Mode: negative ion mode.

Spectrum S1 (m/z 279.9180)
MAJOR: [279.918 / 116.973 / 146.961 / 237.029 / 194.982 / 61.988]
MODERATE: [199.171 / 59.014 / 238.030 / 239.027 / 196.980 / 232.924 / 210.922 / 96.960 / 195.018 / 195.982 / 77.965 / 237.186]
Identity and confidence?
Composition C2F6NO4S2-; not identified further. tR 638 s. CE 30.

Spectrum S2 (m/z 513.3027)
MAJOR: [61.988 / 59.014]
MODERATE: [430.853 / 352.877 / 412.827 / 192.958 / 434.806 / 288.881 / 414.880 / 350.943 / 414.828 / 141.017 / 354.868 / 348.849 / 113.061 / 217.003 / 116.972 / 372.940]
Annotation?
Fragments with one fitting formula: 113.061 C6H9O2-, 59.014 C2H3O2-. Candidate ion formulas, none certain: C22H45N2O11- (30% of fragment height). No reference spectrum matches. tR 638 s. CE 30.

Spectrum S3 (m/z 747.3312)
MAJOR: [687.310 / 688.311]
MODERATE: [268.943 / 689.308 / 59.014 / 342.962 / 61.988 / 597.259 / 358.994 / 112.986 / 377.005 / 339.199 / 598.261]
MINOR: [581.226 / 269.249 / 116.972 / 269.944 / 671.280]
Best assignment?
Neutral losses: C2H4O2 to 687.310. Fragments with one fitting formula: 59.014 C2H3O2-. No formula scored well. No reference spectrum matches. tR 638 s. CE 30.

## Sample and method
Acquired on: Thermo Q Exactive Orbitrap
Study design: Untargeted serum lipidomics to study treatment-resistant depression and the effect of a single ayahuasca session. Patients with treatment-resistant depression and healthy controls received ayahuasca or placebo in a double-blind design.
Run type: blank
Data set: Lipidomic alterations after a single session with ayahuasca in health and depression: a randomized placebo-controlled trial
